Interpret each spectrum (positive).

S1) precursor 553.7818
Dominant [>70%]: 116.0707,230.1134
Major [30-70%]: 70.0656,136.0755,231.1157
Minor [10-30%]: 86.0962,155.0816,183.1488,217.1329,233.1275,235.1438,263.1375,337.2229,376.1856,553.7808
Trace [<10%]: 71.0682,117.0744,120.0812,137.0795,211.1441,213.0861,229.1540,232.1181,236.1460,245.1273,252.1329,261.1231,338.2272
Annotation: By mass alone: 155.0816 C7H11N2O2+, 120.0812 C8H10N+, 116.0707 C5H10NO2+, 86.0962 C5H12N+, 70.0656 C4H8N+. Often a marker: 86.0962 (leucine or isoleucine immonium), 70.0656 (proline immonium); isomers are possible. Eluted at 5.5 min.

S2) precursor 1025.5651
Dominant [>70%]: 1025.5647 [C50H77N10O13+ precursor]
Major [30-70%]: 583.3236
Minor [10-30%]: 197.1278 [C10H17N2O2+],344.1812 [C15H26N3O6+],455.2645,554.3334,682.3920
Trace [<10%]: 70.0653 [C4H8N+],169.1332 [C9H17N2O+],245.1248,294.1807 [C15H24N3O3+],342.1806 [C19H24N3O3+],358.2120 [C20H28N3O3+],427.2701,441.2490,454.2287,456.2679,472.2402,472.2913,486.2706,526.3381,555.3320,584.3258,654.3977,683.3958,827.4290,828.4312,926.4968 [C45H68N9O12+]
Annotation: Ion formula probably C50H77N10O13+. (p = 0.52). Eluted at 5.5 min.

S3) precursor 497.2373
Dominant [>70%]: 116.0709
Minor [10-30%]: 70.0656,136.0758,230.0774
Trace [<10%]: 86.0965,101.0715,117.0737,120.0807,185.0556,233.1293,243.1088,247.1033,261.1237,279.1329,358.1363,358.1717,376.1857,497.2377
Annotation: By mass alone: 136.0758 C8H10NO+, 120.0807 C8H10N+, 116.0709 C5H10NO2+, 101.0715 C4H9N2O+, 86.0965 C5H12N+, 70.0656 C4H8N+. Often a marker: 136.0758 (tyrosine immonium), 70.0656 (proline immonium); isomers are possible. Eluted at 5.5 min.

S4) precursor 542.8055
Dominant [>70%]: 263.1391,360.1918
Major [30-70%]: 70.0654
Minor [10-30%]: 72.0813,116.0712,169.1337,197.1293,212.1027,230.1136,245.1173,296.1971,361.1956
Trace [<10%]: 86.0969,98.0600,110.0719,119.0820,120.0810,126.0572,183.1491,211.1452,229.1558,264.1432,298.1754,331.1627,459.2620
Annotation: By mass alone: 169.1337 C9H17N2O+, 120.0810 C8H10N+, 119.0820 C4H11N2O2+, 116.0712 C5H10NO2+, 98.0600 C5H8NO+, 86.0969 C5H12N+, 72.0813 C4H10N+, 70.0654 C4H8N+. Often a marker: 70.0654 (proline immonium); isomers are possible. Eluted at 5.6 min.

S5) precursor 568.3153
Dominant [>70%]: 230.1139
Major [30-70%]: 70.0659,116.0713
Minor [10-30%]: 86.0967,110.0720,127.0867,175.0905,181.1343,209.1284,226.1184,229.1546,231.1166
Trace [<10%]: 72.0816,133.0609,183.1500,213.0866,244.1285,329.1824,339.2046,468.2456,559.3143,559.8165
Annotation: By mass alone: 127.0867 C6H11N2O+, 116.0713 C5H10NO2+, 86.0967 C5H12N+, 70.0659 C4H8N+. Often a marker: 70.0659 (proline immonium); isomers are possible. Eluted at 5.6 min.

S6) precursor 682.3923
Dominant [>70%]: 213.1237 [C10H17N2O3+]
Minor [10-30%]: 70.0655 [C4H8N+],214.1269,229.1550 [C11H21N2O3+],326.2087
Trace [<10%]: 72.0814,86.0969 [C5H12N+],110.0714 [C5H8N3+],116.0711 [C5H10NO2+],120.0811 [C8H10N+],126.0549 [C6H8NO2+],183.1493 [C10H19N2O+],195.1123,211.1442 [C11H19N2O2+],212.1046,215.1364,217.0832,440.2520,587.8167
Annotation: Ion formula probably C35H52N7O7+. Another ion of the same compound would help confirm this. (p = 0.50). Eluted at 5.6 min.

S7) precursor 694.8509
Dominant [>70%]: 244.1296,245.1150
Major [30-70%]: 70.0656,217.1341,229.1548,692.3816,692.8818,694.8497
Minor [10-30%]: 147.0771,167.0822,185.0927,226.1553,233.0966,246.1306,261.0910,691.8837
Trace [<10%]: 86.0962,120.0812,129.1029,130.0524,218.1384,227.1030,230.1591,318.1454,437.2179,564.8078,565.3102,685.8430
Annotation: By mass alone: 129.1029 C6H13N2O+, 120.0812 C8H10N+, 70.0656 C4H8N+. Often a marker: 70.0656 (proline immonium); isomers are possible. Eluted at 5.6 min.

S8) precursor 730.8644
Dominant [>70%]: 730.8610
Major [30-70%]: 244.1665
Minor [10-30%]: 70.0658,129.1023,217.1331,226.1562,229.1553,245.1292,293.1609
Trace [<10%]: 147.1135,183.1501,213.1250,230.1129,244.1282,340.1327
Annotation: By mass alone: 129.1023 C6H13N2O+, 70.0658 C4H8N+. Often a marker: 70.0658 (proline immonium); isomers are possible. Eluted at 5.6 min.

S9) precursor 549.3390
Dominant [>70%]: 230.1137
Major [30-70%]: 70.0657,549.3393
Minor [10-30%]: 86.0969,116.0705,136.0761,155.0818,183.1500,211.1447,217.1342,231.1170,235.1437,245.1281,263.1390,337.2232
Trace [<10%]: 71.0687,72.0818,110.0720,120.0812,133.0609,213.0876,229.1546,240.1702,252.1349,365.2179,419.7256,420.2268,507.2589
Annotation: By mass alone: 155.0818 C7H11N2O2+, 136.0761 C8H10NO+, 116.0705 C5H10NO2+, 86.0969 C5H12N+, 70.0657 C4H8N+. Often a marker: 136.0761 (tyrosine immonium), 70.0657 (proline immonium); isomers are possible. Eluted at 5.6 min.

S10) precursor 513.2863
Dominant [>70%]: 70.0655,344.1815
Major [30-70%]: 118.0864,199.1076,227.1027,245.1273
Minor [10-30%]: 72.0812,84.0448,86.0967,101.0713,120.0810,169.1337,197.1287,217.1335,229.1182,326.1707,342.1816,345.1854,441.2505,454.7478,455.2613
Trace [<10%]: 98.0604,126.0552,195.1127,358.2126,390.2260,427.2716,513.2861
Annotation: By mass alone: 169.1337 C9H17N2O+, 126.0552 C6H8NO2+, 120.0810 C8H10N+, 118.0864 C5H12NO2+, 101.0713 C4H9N2O+, 98.0604 C5H8NO+, 86.0967 C5H12N+, 84.0448 C4H6NO+, 72.0812 C4H10N+, 70.0655 C4H8N+. Often a marker: 120.0810 (phenylalanine immonium), 84.0448 (glutamate or glutamine fragment), 70.0655 (proline immonium); isomers are possible. Eluted at 5.7 min.

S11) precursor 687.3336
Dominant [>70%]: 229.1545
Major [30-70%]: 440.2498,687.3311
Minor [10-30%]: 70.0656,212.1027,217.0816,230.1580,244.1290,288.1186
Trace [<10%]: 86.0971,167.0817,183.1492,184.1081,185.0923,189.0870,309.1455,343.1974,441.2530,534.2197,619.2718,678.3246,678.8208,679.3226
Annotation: By mass alone: 167.0817 C8H11N2O2+, 70.0656 C4H8N+. Often a marker: 70.0656 (proline immonium); isomers are possible. Eluted at 5.7 min.

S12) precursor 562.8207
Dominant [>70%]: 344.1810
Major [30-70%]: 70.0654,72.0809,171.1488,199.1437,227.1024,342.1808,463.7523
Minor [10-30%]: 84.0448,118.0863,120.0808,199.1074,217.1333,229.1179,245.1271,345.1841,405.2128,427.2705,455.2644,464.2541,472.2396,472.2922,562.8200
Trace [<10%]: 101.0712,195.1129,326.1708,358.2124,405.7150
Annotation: By mass alone: 120.0808 C8H10N+, 118.0863 C5H12NO2+, 101.0712 C4H9N2O+, 84.0448 C4H6NO+, 72.0809 C4H10N+, 70.0654 C4H8N+. Often a marker: 120.0808 (phenylalanine immonium), 70.0654 (proline immonium); isomers are possible. Eluted at 5.7 min.

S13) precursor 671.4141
Dominant [>70%]: 473.2752 [C25H37N4O5+]
Major [30-70%]: 376.2227 [C20H30N3O4+],671.4113 [C35H55N6O7+ precursor]
Minor [10-30%]: 70.0654 [C4H8N+],120.0807 [C8H10N+],126.0550 [C6H8NO2+],217.1333 [C13H17N2O+],245.1283 [C14H17N2O2+],279.1700 [C15H23N2O3+],360.1913 [C19H26N3O4+],474.2783
Trace [<10%]: 98.0604 [C5H8NO+],167.1181 [C9H15N2O+],171.1487 [C9H19N2O+],195.1126 [C10H15N2O2+],199.1438 [C10H19N2O2+],218.1366,246.1318,263.1387 [C14H19N2O3+],280.1731,342.1802,377.2258,475.2829
Annotation: Tentatively CC(C)CC(NC(=O)C(Cc1ccccc1)NC(=O)C1CCCN1C(=O)C1CCCN1C(=O)C(NC(=O)C(N)C(C)C)C(C)C)C(=O)O or a related isomer (C35H54N6O7, [M+H]+). Likely class: Polypeptides. (p = 0.58). Eluted at 5.7 min.
Chance of each structure for C35H54N6O7 [M+H]+: CC(C)CC(NC(=O)C(Cc1ccccc1)NC(=O)C1CCCN1C(=O)C1CCCN1C(=O)C(NC(=O)C(N)C(C)C)C(C)C)C(=O)O (58%) | CCC(C)C(NC(=O)C(Cc1ccccc1)NC(=O)C1CCCN1C(=O)C1CCCN1C(=O)C(NC(=O)C(N)C(C)C)C(C)C)C(=O)O (in silico) (5%) | something else (37%)

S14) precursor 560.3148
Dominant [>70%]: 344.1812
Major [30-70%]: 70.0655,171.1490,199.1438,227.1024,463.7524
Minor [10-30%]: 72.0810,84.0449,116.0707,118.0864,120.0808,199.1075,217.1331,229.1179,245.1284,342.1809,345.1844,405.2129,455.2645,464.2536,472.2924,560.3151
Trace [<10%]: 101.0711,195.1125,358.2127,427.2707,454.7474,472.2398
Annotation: By mass alone: 120.0808 C8H10N+, 118.0864 C5H12NO2+, 116.0707 C5H10NO2+, 101.0711 C4H9N2O+, 84.0449 C4H6NO+, 72.0810 C4H10N+, 70.0655 C4H8N+. Often a marker: 120.0808 (phenylalanine immonium), 70.0655 (proline immonium); isomers are possible. Eluted at 5.7 min.

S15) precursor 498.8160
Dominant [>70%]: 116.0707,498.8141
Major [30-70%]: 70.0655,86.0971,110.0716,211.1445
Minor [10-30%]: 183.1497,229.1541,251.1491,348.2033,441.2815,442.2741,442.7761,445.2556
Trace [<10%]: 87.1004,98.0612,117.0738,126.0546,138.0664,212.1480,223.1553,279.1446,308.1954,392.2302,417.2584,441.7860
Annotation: By mass alone: 116.0707 C5H10NO2+, 86.0971 C5H12N+, 70.0655 C4H8N+. Often a marker: 86.0971 (leucine or isoleucine immonium), 70.0655 (proline immonium); isomers are possible. Eluted at 5.8 min.

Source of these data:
Organism: Burkholderia
Acquired on: impact
Preparation in this study: Cultures grown in LB for 24 or 48 h, extracted with ethyl acetate or solid-phase extraction, resuspended in solvent; LC-MS/MS on a Bruker impact QTOF.
Run details: time: 24 h; medium: LB; extract: solid-phase extraction
Title: Burkholderia trimethoprim LB
Tags: Burkholderia, Trimethoprim
